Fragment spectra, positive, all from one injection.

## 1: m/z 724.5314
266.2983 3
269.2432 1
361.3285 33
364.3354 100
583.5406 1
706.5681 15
Ion formula probably C41H75NO7P+. A better scan would help confirm this. Elutes at 20.5 min.

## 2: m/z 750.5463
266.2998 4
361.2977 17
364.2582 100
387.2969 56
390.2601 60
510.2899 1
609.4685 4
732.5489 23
Composition C43H77NO7P+; not identified further. A better scan would help confirm this. Elutes at 20.5 min.

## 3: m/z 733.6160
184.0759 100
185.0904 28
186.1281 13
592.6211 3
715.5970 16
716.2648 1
Ion formula probably C41H84N2O6P+. What was isolated is the M+2 isotope of that ion. Elutes at 20.6 min.

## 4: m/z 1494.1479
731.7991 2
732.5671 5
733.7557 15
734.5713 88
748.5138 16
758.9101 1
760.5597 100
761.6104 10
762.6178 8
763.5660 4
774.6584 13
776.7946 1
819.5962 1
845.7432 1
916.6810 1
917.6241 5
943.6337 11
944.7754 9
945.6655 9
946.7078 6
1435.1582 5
Ion formula probably C80H164N2NaO16P2+. This ion alone may not settle the call. Much of the strong signal is not assigned to this ion. Elutes at 20.6 min.

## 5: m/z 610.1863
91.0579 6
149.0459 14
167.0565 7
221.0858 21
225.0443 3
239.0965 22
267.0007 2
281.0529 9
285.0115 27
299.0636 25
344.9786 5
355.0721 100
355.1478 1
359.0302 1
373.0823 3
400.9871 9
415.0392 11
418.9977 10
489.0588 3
Reads as siloxane background ion. Elutes at 20.7 min.

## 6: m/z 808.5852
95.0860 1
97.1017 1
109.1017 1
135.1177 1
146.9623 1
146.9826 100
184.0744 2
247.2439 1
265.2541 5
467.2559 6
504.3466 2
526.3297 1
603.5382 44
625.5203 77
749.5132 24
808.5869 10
Composition C44H84NNaO8P+; not identified further. Class: Glycerophospholipids. Elutes at 20.8 min.
Fragment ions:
  146.9826 C2H5NaO4P+
  265.2541 C18H33O+
  467.2559 C23H41NaO6P+
  603.5382 C39H71O4+
  749.5132 C41H75NaO8P+ loss of C3H9N
  808.5869 C44H84NNaO8P+ (precursor)

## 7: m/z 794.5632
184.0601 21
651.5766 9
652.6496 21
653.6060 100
Ion formula probably C45H79NO8P+. What was isolated is the M+2 isotope of that ion. Elutes at 20.8 min.

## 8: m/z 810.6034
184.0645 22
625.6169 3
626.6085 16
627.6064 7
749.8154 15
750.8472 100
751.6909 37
Ion formula probably C46H85NO8P+. A better scan would help confirm this. Much of the strong signal is not assigned to this ion. Elutes at 20.8 min.

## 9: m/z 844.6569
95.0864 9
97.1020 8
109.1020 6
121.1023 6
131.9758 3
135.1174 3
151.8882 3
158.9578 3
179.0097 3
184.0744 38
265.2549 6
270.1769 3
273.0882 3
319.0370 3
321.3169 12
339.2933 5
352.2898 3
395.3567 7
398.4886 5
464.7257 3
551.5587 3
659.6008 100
Small ions: 121.1023 C9H13+, 109.1020 C8H13+, 97.1020 C7H13+, 95.0864 C7H11+. Elutes at 20.9 min.

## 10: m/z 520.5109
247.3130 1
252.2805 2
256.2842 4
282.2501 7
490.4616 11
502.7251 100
Composition C34H66NO2+; not identified further. A better scan would help confirm this. Much of the strong signal is not assigned to this ion. Elutes at 21.0 min.

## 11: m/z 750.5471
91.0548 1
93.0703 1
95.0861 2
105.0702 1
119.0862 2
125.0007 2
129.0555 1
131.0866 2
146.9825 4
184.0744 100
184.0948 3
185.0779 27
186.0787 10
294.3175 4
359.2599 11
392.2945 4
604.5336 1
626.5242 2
Ion formula probably C43H77NO7P+. Class: Glycerophospholipids. Elutes at 21.0 min.
Fragment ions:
  184.0744 C5H15NO4P+
  359.2599 C23H35O3+

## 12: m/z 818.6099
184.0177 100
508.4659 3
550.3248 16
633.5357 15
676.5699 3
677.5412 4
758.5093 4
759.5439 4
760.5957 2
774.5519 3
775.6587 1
Tentatively the lipid PC O-40:7 (C48H84NO7P, [M+H]+). Elutes at 21.3 min.
Fragment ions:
  184.0177 C7H7NO3P+

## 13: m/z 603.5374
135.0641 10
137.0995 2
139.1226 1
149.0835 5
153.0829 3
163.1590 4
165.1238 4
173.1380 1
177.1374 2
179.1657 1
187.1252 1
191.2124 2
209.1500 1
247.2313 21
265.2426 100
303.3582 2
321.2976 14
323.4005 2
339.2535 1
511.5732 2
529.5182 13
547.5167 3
Ion formula probably C39H71O4+. A better scan would help confirm this. Much of the strong signal is not assigned to this ion. Elutes at 21.3 min.

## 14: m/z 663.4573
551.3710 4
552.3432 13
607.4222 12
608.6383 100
Composition C42H64O4P+; not identified further. A better scan would help confirm this. Much of the strong signal is not assigned to this ion. Elutes at 21.4 min.

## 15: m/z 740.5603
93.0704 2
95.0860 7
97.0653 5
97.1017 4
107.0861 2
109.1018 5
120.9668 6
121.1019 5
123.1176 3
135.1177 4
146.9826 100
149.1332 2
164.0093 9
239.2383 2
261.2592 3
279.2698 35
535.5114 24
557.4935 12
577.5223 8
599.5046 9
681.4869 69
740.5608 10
C40H80NNaO7P+; most likely C40H80NO7P as [M+Na]+. No structure assigned. Elutes at 21.4 min.
Fragment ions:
  95.0860 C7H11+
  97.0653 C6H9O+
  109.1018 C8H13+
  121.1019 C9H13+
  135.1177 C10H15+
  146.9826 C2H5NaO4P+
  164.0093 C2H8NNaO4P+
  279.2698 C19H35O+
  535.5114 C35H67O3+
  557.4935 C35H66NaO3+
  577.5223 C37H69O4+
  681.4869 C37H71NaO7P+ loss of C3H9N
  740.5608 C40H80NNaO7P+ (precursor)

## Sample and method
Organism or sample type: Homo sapiens
Instrument: LTQ Orbitrap Velos
Treatment: viral protein NSP8 plasmid
Strain: HEK293T
Time: 48 h
Material: cells
Project: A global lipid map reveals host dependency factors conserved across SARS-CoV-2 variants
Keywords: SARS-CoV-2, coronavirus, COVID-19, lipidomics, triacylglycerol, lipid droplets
